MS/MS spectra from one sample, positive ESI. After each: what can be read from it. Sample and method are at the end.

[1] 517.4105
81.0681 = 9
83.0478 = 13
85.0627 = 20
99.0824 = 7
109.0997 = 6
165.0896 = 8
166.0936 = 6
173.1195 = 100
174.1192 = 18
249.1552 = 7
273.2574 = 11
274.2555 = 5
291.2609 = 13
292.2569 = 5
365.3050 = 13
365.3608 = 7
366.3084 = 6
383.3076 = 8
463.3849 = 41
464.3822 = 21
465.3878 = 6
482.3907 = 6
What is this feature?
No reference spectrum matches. No confident formula. Neutral losses: 3 H2O to 463.3849. Small ions: 99.0824 C6H11O+. Elutes at 1124 s.

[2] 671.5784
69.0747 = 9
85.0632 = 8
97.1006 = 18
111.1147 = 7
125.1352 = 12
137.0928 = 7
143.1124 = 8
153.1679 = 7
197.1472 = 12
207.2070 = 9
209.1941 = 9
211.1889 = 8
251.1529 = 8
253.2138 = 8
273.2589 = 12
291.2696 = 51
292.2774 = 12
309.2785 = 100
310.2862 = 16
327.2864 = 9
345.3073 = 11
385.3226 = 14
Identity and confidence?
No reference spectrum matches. No confident formula. Small ions: 97.1006 C7H13+. Elutes at 1388 s.

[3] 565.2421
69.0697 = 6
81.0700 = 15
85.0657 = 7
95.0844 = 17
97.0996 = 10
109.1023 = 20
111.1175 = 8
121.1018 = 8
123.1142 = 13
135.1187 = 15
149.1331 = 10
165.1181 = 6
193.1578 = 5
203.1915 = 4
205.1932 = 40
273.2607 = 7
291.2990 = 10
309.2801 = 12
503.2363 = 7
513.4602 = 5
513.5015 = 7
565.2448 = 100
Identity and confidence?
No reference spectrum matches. Tentative formulas, best first: C25H41O14+ (78% of fragment height); C27H42NaO9S+ (84% of fragment height). Small ions: 135.1187 C10H15+, 111.1175 C8H15+, 109.1023 C8H13+, 97.0996 C7H13+, 69.0697 C5H9+. Elutes at 1325 s.

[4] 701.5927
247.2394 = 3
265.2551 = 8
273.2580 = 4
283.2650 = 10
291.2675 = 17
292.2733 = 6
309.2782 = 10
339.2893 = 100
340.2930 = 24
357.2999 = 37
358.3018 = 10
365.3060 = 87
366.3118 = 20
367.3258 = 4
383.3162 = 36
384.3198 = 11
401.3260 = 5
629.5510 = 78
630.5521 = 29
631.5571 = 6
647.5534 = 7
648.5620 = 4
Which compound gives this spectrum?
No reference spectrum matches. Tentative formulas, best first: C40H82N2O5P+ (100% of fragment height). Elutes at 1445 s.

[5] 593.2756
95.0863 = 1 "C7H11+"
109.1016 = 1 "C8H13+"
123.1195 = 1
135.1207 = 1
189.1629 = 1
235.1792 = 2
289.2539 = 2
307.2646 = 15
308.2665 = 2
317.0989 = 1
325.2715 = 8
390.3637 = 1
402.2288 = 1
469.2137 = 1
505.2454 = 1
533.2505 = 7 "C30H38NaO7+ (C2H4O2 lost)"
534.2678 = 4
593.2734 = 100 "precursor"
Which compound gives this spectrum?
Tentative composition C32H42NaO9+. A better scan would help confirm this. Elutes at 1297 s.

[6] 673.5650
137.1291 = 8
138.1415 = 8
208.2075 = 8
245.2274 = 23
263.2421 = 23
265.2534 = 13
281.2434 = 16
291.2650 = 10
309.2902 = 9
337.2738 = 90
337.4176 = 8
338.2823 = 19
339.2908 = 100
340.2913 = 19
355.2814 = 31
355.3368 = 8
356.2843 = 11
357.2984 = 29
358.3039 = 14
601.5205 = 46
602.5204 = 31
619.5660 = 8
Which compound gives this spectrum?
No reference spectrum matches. No confident formula. Elutes at 1374 s.

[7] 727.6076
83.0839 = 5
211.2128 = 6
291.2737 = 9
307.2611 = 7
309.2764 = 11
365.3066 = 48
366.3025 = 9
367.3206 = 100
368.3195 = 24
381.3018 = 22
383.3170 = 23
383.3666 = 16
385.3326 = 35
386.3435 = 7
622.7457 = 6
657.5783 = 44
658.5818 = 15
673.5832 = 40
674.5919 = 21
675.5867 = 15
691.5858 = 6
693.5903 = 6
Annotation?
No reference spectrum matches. No confident formula. Neutral losses: 3 H2O to 673.5832. Small ions: 83.0839 C6H11+. Elutes at 1474 s.

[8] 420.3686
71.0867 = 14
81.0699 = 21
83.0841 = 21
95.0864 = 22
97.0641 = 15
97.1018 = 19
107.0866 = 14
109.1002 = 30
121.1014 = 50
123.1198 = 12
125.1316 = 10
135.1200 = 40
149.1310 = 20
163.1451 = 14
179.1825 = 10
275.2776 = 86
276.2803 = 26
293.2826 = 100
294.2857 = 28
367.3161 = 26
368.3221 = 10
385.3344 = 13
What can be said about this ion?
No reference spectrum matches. No confident formula. Neutral losses: H2O + NH3 to 385.3344. Small ions: 125.1316 C9H17+, 107.0866 C8H11+, 97.1018 C7H13+, 95.0864 C7H11+, 83.0841 C6H11+, 71.0867 C5H11+. Elutes at 1175 s.

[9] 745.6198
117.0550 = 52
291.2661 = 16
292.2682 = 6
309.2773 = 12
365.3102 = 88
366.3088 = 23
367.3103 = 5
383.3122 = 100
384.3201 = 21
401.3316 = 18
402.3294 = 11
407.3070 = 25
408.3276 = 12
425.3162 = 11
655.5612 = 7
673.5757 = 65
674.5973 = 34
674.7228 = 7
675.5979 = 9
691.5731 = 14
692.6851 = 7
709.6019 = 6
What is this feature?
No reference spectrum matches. Tentative formulas, best first: C42H86N2O6P+ (95% of fragment height). Elutes at 1348 s.

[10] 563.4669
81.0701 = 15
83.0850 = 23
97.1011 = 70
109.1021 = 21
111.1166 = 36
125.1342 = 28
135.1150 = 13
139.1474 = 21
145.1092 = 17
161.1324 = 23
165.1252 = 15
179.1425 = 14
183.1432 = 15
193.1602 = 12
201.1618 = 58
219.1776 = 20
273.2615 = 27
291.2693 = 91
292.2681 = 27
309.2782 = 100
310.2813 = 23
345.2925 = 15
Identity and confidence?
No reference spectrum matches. No confident formula. Small ions: 139.1474 C10H19+, 125.1342 C9H17+, 111.1166 C8H15+, 109.1021 C8H13+, 97.1011 C7H13+, 83.0850 C6H11+. Elutes at 1344 s.

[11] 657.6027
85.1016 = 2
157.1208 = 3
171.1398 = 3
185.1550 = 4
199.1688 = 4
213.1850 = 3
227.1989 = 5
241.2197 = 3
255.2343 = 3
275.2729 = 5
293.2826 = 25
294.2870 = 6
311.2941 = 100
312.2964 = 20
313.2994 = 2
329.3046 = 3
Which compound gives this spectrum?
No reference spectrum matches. Tentative formulas, best first: C40H81O6+ (79% of fragment height). Elutes at 1163 s.

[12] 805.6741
293.2834 = 7 "C20H37O+"
294.2872 = 2
367.3203 = 19 "C23H43O3+"
368.3205 = 6
385.3308 = 100 "C23H45O4+"
386.3360 = 26
387.3355 = 3
403.3410 = 14
404.3492 = 4
Which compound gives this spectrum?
Tentative composition C46H93O10+. This ion alone may not settle the call. Elutes at 1089 s.

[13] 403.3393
67.0536 = 11 "C5H7+"
69.0698 = 29 "C5H9+"
71.0855 = 11 "C5H11+"
81.0700 = 27 "C6H9+"
83.0841 = 31 "C6H11+"
85.1013 = 9 "C6H13+"
95.0851 = 47 "C7H11+"
97.1016 = 41 "C7H13+"
109.1013 = 32 "C8H13+"
111.1160 = 31 "C8H15+"
121.1018 = 16 "C9H13+"
123.1169 = 21 "C9H15+"
135.1169 = 22 "C10H15+"
137.1291 = 11
139.1102 = 10 "C9H15O+"
149.1332 = 9 "C11H17+"
163.1489 = 10 "C12H19+"
275.2722 = 34 "C20H35+"
293.2836 = 100 "C20H37O+"
294.2878 = 21
367.3241 = 49 "C23H43O3+ (2 H2O lost)"
368.3235 = 18
What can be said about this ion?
Likely the lipid MG 20:0;O (C23H46O5, [M+H]+). Elutes at 1083 s.

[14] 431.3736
67.0549 = 4 "C5H7+"
69.0706 = 15 "C5H9+"
71.0850 = 11 "C5H11+"
81.0700 = 15 "C6H9+"
83.0853 = 20 "C6H11+"
85.1015 = 5 "C6H13+"
95.0875 = 16 "C7H11+"
97.1021 = 23 "C7H13+"
109.1025 = 9 "C8H13+"
111.1168 = 13 "C8H15+"
121.1015 = 6 "C9H13+"
123.1159 = 12 "C9H15+"
125.1318 = 5 "C9H17+"
135.1168 = 13 "C10H15+"
137.1340 = 5 "C10H17+"
149.1328 = 8 "C11H17+"
303.3060 = 20 "C22H39+"
304.3082 = 5
321.3134 = 100 "C22H41O+"
322.3201 = 19
395.3501 = 38 "C25H47O3+ (2 H2O lost)"
396.3527 = 14
Best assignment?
Tentative composition C25H51O5+. This ion alone may not settle the call. Elutes at 1207 s.

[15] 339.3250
67.0550 = 20 "C5H7+"
69.0703 = 83 "C5H9+"
71.0850 = 85 "C5H11+"
81.0701 = 57 "C6H9+"
83.0854 = 85 "C6H11+"
85.1005 = 78 "C6H13+"
95.0858 = 44 "C7H11+"
97.0642 = 44 "C6H9O+"
97.1013 = 100 "C7H13+"
107.0851 = 40 "C8H11+"
109.1016 = 43 "C8H13+"
111.0803 = 28 "C7H11O+"
111.1151 = 51
115.0762 = 16 "C6H11O2+"
121.1018 = 58 "C9H13+"
123.1168 = 26 "C9H15+"
125.0953 = 26 "C8H13O+"
135.1181 = 45 "C10H15+"
139.1115 = 18 "C9H15O+"
149.1335 = 38 "C11H17+"
163.1470 = 27 "C12H19+"
181.1589 = 16 "C12H21O+"
Annotation?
Tentatively 8-hydroxydocosanoic acid, CCCCCCCCCCCCCCC(O)CCCCCCC(=O)O or a related isomer (C22H44O3, [M+H-H2O]+). Class: Fatty Acyls. Elutes at 1281 s.

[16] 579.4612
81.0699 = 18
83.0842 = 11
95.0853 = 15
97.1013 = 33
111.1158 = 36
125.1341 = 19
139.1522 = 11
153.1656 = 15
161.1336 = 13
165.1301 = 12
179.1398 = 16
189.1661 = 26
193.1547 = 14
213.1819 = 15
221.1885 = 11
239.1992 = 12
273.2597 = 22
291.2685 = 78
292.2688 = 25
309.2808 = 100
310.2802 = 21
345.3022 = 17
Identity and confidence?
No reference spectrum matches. No confident formula. Small ions: 153.1656 C11H21+, 125.1341 C9H17+, 111.1158 C8H15+, 97.1013 C7H13+, 83.0842 C6H11+. Elutes at 1270 s.

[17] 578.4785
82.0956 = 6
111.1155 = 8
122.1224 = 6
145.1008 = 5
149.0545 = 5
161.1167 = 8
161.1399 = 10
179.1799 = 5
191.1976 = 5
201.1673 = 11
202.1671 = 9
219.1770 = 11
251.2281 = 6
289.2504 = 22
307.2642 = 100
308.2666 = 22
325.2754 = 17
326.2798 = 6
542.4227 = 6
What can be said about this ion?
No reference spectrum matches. No confident formula. Small ions: 161.1399 C6H17N4O+, 111.1155 C8H15+. Elutes at 1366 s.

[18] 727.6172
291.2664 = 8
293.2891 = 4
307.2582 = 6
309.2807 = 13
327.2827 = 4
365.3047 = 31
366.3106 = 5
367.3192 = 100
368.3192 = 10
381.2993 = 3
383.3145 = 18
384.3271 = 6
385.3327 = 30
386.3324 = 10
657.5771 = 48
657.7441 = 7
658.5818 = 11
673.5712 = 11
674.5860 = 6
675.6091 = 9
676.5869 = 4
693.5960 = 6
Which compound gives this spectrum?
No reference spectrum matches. Tentative formulas, best first: C42H83N2O7+ (94% of fragment height). Elutes at 1472 s.

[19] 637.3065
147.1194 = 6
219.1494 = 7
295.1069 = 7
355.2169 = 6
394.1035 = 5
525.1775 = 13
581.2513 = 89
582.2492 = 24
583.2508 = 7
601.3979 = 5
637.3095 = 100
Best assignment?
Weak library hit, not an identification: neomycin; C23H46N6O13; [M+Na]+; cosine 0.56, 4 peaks. No confident formula. Neutral losses: C4H8 to 581.2513. Elutes at 1251 s.

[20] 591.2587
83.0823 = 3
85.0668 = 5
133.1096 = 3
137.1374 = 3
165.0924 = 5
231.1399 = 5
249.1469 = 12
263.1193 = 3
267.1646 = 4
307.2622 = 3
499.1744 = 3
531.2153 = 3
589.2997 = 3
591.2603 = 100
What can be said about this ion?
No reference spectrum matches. Tentative formulas, best first: C28H39N4O10+ (81% of fragment height). Small ions: 85.0668 C5H9O+. Elutes at 1261 s.

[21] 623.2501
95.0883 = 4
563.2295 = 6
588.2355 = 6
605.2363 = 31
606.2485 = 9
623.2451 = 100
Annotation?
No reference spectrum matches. Tentative formulas, best first: C34H39O11+ (87% of fragment height); C25H44NaO16+ (87% of fragment height). Neutral losses: C2H4O2 to 563.2295. Elutes at 1119 s.

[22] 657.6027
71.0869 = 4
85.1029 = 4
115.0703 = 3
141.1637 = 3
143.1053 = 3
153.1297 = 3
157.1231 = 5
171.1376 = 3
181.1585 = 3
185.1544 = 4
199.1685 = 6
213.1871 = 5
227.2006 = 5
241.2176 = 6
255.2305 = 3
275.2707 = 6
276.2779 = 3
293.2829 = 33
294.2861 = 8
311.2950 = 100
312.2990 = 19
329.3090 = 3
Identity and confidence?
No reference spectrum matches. Tentative formulas, best first: C40H81O6+ (81% of fragment height). Elutes at 1233 s.

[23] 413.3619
67.0538 = 23 "C5H7+"
69.0700 = 44 "C5H9+"
71.0860 = 17 "C5H11+"
81.0698 = 50 "C6H9+"
83.0863 = 77 "C6H11+"
85.0997 = 21 "C6H13+"
95.0856 = 62 "C7H11+"
97.0649 = 20 "C6H9O+"
97.1021 = 67 "C7H13+"
109.1013 = 51 "C8H13+"
111.1183 = 34 "C8H15+"
121.1012 = 31 "C9H13+"
123.1170 = 24 "C9H15+"
135.1168 = 28 "C10H15+"
149.1328 = 17 "C11H17+"
163.1473 = 13 "C12H19+"
303.3043 = 36 "C22H39+"
321.3152 = 100 "C22H41O+ (C3H8O3 lost)"
322.3155 = 26
395.3524 = 45 "C25H47O3+ (H2O lost)"
396.3561 = 14
413.3588 = 19 "precursor"
What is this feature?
Composition C25H49O4+; not identified further. Elutes at 1209 s.

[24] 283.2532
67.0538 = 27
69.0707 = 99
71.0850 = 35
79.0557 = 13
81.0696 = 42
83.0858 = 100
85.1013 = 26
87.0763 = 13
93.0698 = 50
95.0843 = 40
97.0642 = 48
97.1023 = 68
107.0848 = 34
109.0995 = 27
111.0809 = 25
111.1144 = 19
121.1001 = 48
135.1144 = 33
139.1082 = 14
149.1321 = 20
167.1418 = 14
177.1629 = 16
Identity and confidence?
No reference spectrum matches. No confident formula. Small ions: 83.0858 C6H11+, 79.0557 C6H7+, 71.0850 C5H11+, 69.0707 C5H9+. Elutes at 1045 s.

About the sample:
Organism: Myoporum bateae
Mass spectrometer: micrOTOF-Q II
Study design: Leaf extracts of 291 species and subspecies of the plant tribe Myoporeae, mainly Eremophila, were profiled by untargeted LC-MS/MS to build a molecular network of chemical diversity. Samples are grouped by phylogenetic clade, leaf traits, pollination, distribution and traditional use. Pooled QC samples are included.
Preparation in this study: Leaf material extracted (weight normalised), 50% acetonitrile extract, LC-MS/MS on micrOTOF-Q II, used for feature-based molecular networking.
Setting: southeastern temperate
Material: leaf extract
Phylogenetic clade: ag
Study: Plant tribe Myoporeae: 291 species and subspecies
